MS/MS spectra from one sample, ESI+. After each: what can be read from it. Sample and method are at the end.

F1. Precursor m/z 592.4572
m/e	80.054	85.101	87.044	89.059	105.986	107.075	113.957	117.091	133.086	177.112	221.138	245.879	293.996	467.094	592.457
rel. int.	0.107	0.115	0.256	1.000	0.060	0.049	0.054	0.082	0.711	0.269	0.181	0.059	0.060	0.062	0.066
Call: Ion formula probably C35H62NO6+. This spectrum alone may not be enough to confirm it. Retention time: 5.8 min. Collision energy 35.
Candidates for C35H58O6 [M+NH4]+, with the chance of each: CC(C)CCCCCCCOC(=O)c1ccc(C(=O)OCCCCCC(C)C)c(C(=O)OCCCCCC(C)C)c1 10% | CC(C)CCCCCCCOC(=O)c1ccc(C(=O)OCCCCCC(C)C)cc1C(=O)OCCCCCC(C)C 9% | CC(C)CCCCCCCOC(=O)c1cc(C(=O)OCCCCCC(C)C)ccc1C(=O)OCCCCCC(C)C 7% | none of these 74%
Annotated peaks: 85.101 = C6H13+ | 87.044 = C4H7O2+ | 117.091 = C6H13O2+ | 592.457 = precursor

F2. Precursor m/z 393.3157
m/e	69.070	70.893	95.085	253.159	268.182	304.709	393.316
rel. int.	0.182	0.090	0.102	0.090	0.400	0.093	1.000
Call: Small ions: 95.085 C7H11+, 69.070 C5H9+. Retention time: 5.8 min. Collision energy 35.

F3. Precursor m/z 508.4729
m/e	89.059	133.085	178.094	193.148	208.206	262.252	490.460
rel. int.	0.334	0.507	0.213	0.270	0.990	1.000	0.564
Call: A weak lead: Cer 32:2;O2, C32H61NO3, [M+H]+. This scan alone may not settle the call. Retention time: 5.8 min. Collision energy 35.
Annotated peaks: 208.206 = C14H26N+ | 262.252 = C18H32N+ | 490.460 = C32H60NO2+ (loss of H2O)

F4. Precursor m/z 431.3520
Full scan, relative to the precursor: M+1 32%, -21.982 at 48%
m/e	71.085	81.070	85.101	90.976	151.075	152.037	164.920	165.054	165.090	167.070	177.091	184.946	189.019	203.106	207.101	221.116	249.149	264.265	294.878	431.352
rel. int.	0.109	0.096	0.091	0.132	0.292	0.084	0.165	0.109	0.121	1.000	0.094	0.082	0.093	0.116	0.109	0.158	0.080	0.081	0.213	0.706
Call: Likely formula C28H46O3 ([M+H]+, ion C28H47O3+). This scan alone may not settle the call. Retention time: 5.7 min. Collision energy 35.
Candidates for C28H46O3 [M+H]+, with the chance of each: CC(=CCC1=C(O)C(C)=C(C)C(=O)C1=O)CCCC(C)CCCC(C)CCCC(C)C 23% | CC1=C(C)C2=C(CCC(C)(CCCC(C)CCCC(C)CCCC(C)C)O2)C(=O)C1=O 17% | 2-hexadecyl-2,7,8-trimethyl-3,4-dihydrochromene-5,6-dione, CCCCCCCCCCCCCCCCC1(C)CCC2=C(O1)C(C)=C(C)C(=O)C2=O 3% | none of these 57%
Annotated peaks: 71.085 = C5H11+ | 81.070 = C6H9+ | 85.101 = C6H13+ | 151.075 = C9H11O2+ | 165.054 = C9H9O3+ | 165.090 = C10H13O2+ | 167.070 = C9H11O3+ | 177.091 = C11H13O2+ | 203.106 = C13H15O2+ | 207.101 = C12H15O3+ | 221.116 = C13H17O3+ | 431.352 = precursor

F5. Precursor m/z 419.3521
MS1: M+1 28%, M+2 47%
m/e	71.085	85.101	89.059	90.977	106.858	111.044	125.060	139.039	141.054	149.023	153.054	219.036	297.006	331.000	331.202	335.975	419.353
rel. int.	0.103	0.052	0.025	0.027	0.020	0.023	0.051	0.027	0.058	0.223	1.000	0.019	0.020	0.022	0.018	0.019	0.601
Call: Likely formula C27H46O3 ([M+H]+, ion C27H47O3+). Retention time: 5.8 min. Collision energy 35.
Candidates for C27H46O3 [M+H]+, with the chance of each: CCCCCCCCCCCCCCCCCCCCC1=CC(=O)C=C(OC)C1=O (in silico) 8% | COc1c(O)cc(O)cc1CCC(C)CCCC(C)CCCC(C)CCC=C(C)C 4% | none of these 88%
Annotated peaks: 71.085 = C5H11+ | 85.101 = C6H13+ | 125.060 = C7H9O2+ | 141.054 = C7H9O3+ | 153.054 = C8H9O3+ | 419.353 = precursor

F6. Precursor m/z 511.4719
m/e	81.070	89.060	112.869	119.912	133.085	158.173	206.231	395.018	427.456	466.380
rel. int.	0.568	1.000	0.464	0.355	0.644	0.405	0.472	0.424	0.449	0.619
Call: Ion formula probably C32H63O4+. This scan alone may not settle the call. Some main peaks are unassigned, so the spectrum may be mixed. The spectrum may be mixed. Retention time: 5.8 min. Collision energy 35.

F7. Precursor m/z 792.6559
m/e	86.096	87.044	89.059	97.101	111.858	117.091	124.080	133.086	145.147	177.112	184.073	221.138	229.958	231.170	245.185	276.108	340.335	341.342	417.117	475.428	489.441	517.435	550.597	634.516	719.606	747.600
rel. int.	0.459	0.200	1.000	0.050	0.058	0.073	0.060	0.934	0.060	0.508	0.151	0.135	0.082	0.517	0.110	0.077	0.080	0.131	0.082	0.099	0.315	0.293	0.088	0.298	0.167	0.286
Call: Small ions: 117.091 C6H13O2+, 97.101 C7H13+, 89.059 C4H9O2+, 87.044 C4H7O2+, 86.096 C5H12N+. Possible markers: 89.059 (polyethylene glycol unit). The spectrum may be mixed. Retention time: 5.8 min. Collision energy 35.

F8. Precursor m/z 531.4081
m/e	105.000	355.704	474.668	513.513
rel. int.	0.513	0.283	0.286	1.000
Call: Ion formula probably C30H59O5S+. This scan alone may not settle the call. Retention time: 5.8 min. Collision energy 35.

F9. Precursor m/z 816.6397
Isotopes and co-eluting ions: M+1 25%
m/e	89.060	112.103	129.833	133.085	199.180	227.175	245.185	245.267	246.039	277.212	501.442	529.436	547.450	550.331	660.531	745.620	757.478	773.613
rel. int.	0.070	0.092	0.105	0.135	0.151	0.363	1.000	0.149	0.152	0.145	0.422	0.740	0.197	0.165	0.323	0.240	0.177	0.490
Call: Small ions: 89.060 C4H9O2+. Retention time: 5.7 min. Collision energy 35.

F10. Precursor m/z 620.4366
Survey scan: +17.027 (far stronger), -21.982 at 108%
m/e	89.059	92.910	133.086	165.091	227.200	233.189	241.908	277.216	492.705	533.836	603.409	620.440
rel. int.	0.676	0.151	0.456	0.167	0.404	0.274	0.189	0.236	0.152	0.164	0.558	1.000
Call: Precursor loses NH3 to 603.409. Small ions: 89.059 C4H9O2+. Possible markers: 89.059 (polyethylene glycol unit). Retention time: 5.7 min. Collision energy 35.

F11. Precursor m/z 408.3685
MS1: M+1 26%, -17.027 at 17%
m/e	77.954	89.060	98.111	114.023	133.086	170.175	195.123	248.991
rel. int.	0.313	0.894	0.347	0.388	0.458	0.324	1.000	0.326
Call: Tentatively 2-[2-[2-(2-tetradecoxyethoxy)ethoxy]ethoxy]ethanol, CCCCCCCCCCCCCCOCCOCCOCCOCCO or a related isomer (C22H46O5, [M+NH4]+). This scan alone may not settle the call. Retention time: 5.8 min. Collision energy 35.
Candidates for C22H46O5 [M+NH4]+, with the chance of each: 2-[2-[2-(2-tetradecoxyethoxy)ethoxy]ethoxy]ethanol, CCCCCCCCCCCCCCOCCOCCOCCOCCO 59% | none of these 41%
Annotated peaks: 195.123 = C8H19O5+

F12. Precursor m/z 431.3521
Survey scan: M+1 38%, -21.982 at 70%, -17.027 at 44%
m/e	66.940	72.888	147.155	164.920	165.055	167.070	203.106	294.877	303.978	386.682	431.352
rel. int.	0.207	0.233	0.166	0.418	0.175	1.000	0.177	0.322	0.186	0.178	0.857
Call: Ion formula C28H47O3+; adduct and structure open. This scan alone may not settle the call. Retention time: 5.8 min. Collision energy 35.

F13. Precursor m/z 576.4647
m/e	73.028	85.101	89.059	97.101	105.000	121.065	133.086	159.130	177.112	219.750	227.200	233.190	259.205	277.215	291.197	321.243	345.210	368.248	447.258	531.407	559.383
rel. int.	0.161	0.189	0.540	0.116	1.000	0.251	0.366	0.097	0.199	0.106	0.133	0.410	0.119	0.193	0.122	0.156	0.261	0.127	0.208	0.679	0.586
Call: Likely formula C32H62O5S ([M+NH4]+, ion C32H66NO5S+). Likely class: Carboxylic acids and derivatives. This scan alone may not settle the call. The spectrum may be mixed. Retention time: 5.7 min. Collision energy 35.
Annotated peaks: 73.028 = C3H5O2+ | 85.101 = C6H13+ | 97.101 = C7H13+ | 105.000 = C3H5O2S+ | 121.065 = C8H9O+ | 227.200 = C14H27O2+ | 233.190 = C16H25O+ | 259.205 = C18H27O+ | 277.215 = C18H29O2+ | 531.407 = C30H59O5S+ (loss of C2H7N)

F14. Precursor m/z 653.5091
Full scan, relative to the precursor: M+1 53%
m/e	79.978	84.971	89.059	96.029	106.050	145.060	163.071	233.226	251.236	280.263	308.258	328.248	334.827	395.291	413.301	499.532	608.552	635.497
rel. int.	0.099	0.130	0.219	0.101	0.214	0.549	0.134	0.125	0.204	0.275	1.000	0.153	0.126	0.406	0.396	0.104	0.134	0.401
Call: Likely formula C37H68N2O7 ([M+H]+, ion C37H69N2O7+). Likely class: Carboxylic acids and derivatives. Retention time: 5.8 min. Collision energy 35.
Candidates for C37H68N2O7 [M+H]+, with the chance of each: CC(C)CCCCCCCC=CCCC(=O)OC(CCCCCCCCCCCC(C)C)CC(=O)NCC(=O)NC(CO)C(=O)O 28% | CCCCCC=CCCCCCCCC(=O)OC(CCCCCCCC)CCCCCCCC(=O)NCC(=O)NC(CO)C(=O)O 16% | none of these 56%
Annotated peaks: 96.029 = CH6NO4+ | 106.050 = C3H8NO3+ | 145.060 = C5H9N2O3+ | 163.071 = C5H11N2O4+ | 233.226 = C17H29+ | 251.236 = C17H31O+ | 280.263 = C18H34NO+ | 308.258 = C19H34NO2+ | 328.248 = C18H34NO4+ | 413.301 = C22H41N2O5+ | 635.497 = C37H67N2O6+ (loss of H2O)

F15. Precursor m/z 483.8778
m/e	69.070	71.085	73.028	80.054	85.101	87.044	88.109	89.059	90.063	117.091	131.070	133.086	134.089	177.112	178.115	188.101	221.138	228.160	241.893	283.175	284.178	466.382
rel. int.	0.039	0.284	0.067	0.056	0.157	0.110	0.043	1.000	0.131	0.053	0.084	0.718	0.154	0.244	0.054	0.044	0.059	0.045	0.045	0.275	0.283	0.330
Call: Small ions: 131.070 C6H11O3+, 117.091 C6H13O2+, 89.059 C4H9O2+, 87.044 C4H7O2+, 85.101 C6H13+, 73.028 C3H5O2+, 71.085 C5H11+. Possible markers: 89.059 (polyethylene glycol unit). The spectrum may be mixed. Retention time: 5.8 min. Collision energy 35.

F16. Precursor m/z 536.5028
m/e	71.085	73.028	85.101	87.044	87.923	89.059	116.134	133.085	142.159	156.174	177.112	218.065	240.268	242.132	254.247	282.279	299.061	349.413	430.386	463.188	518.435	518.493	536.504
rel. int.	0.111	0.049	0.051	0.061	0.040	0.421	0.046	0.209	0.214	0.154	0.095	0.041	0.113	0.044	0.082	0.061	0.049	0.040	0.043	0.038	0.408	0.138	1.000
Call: Ion formula probably C34H66NO3+. This spectrum alone may not be enough to confirm it. The spectrum may be mixed. Retention time: 5.7 min. Collision energy 35.
Annotated peaks: 71.085 = C5H11+ | 73.028 = C3H5O2+ | 85.101 = C6H13+ | 87.044 = C4H7O2+ | 142.159 = C9H20N+ | 156.174 = C10H22N+ | 240.268 = C16H34N+ | 254.247 = C16H32NO+ | 282.279 = C18H36NO+ | 518.493 = C34H64NO2+ (loss of H2O) | 536.504 = precursor

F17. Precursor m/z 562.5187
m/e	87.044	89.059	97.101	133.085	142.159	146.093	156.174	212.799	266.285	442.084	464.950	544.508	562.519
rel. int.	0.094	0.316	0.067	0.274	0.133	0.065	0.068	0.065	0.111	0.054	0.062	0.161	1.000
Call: Ion formula C36H68NO3+; adduct and structure open. This scan alone may not settle the call. The spectrum may be mixed. Retention time: 5.8 min. Collision energy 35.
Annotated peaks: 87.044 = C4H7O2+ | 97.101 = C7H13+ | 142.159 = C9H20N+ | 156.174 = C10H22N+ | 544.508 = C36H66NO2+ (loss of H2O) | 562.519 = precursor

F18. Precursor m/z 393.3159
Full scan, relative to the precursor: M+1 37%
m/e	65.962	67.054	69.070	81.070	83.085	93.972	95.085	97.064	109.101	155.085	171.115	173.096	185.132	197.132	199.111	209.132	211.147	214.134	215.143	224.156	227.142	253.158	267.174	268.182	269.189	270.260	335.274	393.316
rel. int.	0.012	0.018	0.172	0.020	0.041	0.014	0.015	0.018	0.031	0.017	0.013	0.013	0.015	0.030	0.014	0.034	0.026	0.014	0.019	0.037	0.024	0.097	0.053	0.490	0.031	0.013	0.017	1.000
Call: Tentatively Ergosta-4,6,8(14),22-tetraen-3-one, CC(C)C(C)C=CC(C)C1CCC2=C3C=CC4=CC(=O)CCC4(C)C3CCC21C (C28H40O, [M+H]+). Retention time: 5.8 min. Collision energy 35.
Candidates for C28H40O [M+H]+, with the chance of each: Ergosta-4,6,8(14),22-tetraen-3-one, CC(C)C(C)C=CC(C)C1CCC2=C3C=CC4=CC(=O)CCC4(C)C3CCC21C 66% | none of these 34%
Annotated peaks: 69.070 = C5H9+ | 81.070 = C6H9+ | 83.085 = C6H11+ | 109.101 = C8H13+ | 197.132 = C15H17+ | 209.132 = C16H17+ | 211.147 = C16H19+ | 227.142 = C16H19O+ | 253.158 = C18H21O+ | 267.174 = C19H23O+ | 268.182 = C19H24O+• | 269.189 = C19H25O+ | 393.316 = precursor

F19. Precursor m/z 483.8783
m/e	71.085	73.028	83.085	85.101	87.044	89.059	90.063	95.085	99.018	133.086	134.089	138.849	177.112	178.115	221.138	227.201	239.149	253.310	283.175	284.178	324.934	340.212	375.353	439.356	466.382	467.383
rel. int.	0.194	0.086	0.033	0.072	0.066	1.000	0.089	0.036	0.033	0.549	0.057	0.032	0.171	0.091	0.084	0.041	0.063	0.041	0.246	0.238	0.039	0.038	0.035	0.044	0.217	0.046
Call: Small ions: 89.059 C4H9O2+, 87.044 C4H7O2+, 85.101 C6H13+, 73.028 C3H5O2+, 71.085 C5H11+. Possible markers: 89.059 (polyethylene glycol unit). The spectrum may be mixed. Retention time: 5.7 min. Collision energy 35.

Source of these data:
Sample origin: Homo sapiens
Instrument: Obitrap ID-X Tribrid
Study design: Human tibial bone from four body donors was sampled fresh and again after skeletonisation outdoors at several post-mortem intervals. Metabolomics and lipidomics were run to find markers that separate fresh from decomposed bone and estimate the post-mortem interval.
Decomposition stage: Skeletonised
Time: 219 days post-mortem
Clinical group: deceased body donor
Material: tibial bone
Method: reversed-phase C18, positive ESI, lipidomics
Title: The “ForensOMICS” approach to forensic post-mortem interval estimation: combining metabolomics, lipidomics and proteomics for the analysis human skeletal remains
